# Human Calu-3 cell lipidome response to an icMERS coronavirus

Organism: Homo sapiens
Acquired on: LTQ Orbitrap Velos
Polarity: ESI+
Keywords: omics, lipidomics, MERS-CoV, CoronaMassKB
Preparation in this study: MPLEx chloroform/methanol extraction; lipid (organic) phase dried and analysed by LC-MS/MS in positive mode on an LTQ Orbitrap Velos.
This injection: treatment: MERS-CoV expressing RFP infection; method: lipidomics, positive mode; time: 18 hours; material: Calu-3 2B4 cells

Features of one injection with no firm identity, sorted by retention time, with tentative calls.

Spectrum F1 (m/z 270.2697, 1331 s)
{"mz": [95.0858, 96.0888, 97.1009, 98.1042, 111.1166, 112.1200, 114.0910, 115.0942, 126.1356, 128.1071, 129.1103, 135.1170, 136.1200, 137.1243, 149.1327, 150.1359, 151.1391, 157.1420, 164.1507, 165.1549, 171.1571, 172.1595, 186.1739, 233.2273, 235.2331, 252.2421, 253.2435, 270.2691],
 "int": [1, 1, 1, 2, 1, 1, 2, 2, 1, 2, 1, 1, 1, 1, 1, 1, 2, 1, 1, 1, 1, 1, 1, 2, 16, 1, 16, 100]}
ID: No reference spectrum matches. Formula: undetermined. Neutral losses: NH3 to 253.2435, H2O + NH3 to 235.2331.

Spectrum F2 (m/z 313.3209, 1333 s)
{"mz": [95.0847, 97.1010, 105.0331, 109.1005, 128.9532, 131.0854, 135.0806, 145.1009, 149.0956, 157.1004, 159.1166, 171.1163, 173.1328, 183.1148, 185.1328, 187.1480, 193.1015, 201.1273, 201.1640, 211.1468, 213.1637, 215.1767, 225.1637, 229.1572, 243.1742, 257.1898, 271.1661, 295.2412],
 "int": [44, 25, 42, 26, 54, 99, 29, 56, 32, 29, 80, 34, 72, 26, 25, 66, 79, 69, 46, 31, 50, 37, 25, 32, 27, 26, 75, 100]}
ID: Composition C19H41N2O+; not identified further. This scan alone may not settle the call.

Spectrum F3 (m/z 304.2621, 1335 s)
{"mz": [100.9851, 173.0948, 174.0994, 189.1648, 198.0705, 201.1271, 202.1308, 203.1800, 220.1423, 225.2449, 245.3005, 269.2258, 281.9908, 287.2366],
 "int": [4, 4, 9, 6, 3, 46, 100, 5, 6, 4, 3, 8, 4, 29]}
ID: Composition C20H34NO+; not identified further. This scan alone may not settle the call.

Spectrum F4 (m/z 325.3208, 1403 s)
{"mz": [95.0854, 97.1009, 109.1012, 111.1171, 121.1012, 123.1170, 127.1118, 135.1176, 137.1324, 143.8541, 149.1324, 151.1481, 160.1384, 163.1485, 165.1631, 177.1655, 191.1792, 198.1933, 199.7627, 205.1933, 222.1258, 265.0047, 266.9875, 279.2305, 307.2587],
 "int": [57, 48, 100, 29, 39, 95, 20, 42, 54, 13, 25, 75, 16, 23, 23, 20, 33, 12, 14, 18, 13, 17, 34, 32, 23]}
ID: Ion formula probably C20H41N2O+. This scan alone may not settle the call.
Assigned peaks: m/z 95.0854 C7H11+; m/z 97.1009 C7H13+; m/z 109.1012 C8H13+; m/z 111.1171 C8H15+; m/z 121.1012 C9H13+; m/z 123.1170 C9H15+; m/z 127.1118 C8H15O+; m/z 135.1176 C10H15+; m/z 137.1324 C10H17+; m/z 149.1324 C11H17+; m/z 151.1481 C11H19+; m/z 163.1485 C12H19+; m/z 165.1631 C12H21+

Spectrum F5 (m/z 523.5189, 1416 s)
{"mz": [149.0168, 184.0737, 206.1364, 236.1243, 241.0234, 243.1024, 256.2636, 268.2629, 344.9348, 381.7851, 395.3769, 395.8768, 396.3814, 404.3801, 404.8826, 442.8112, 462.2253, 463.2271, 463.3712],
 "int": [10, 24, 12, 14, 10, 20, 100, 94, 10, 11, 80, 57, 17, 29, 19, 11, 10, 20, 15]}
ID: [M+H]+ of C33H66N2O2; a weak lead is N-[(hexadecanoylamino)methyl]hexadecanamide, CCCCCCCCCCCCCCCC(=O)NCNC(=O)CCCCCCCCCCCCCCC or something close to it. This scan alone may not settle the call.
Assigned peaks: m/z 256.2636 C16H34NO+; m/z 268.2629 C17H34NO+
Possible structures for C33H66N2O2 [M+H]+ (probability): N-[(hexadecanoylamino)methyl]hexadecanamide, CCCCCCCCCCCCCCCC(=O)NCNC(=O)CCCCCCCCCCCCCCC: 0.54; not listed: 0.46

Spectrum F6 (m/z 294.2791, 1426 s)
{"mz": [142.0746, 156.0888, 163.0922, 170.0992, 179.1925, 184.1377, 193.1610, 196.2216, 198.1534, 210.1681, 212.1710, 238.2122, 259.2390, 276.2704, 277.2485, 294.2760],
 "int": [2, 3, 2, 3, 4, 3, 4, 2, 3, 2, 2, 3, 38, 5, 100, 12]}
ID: Ion formula probably C19H36NO+.

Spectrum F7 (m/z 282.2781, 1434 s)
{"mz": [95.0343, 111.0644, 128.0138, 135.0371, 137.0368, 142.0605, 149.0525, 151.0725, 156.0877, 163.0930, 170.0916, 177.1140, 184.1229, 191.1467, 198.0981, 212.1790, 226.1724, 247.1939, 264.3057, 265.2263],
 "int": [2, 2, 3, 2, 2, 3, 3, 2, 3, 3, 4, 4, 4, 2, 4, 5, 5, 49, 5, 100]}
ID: Composition C18H36NO+; not identified further. This scan alone may not settle the call. Some main peaks are unassigned, so the spectrum may be mixed.

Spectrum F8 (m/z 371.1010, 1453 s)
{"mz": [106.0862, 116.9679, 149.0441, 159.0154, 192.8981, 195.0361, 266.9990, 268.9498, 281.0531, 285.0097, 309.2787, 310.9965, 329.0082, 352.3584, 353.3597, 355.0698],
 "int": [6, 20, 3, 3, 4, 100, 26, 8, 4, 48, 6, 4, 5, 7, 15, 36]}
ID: Reads as siloxane background ion.
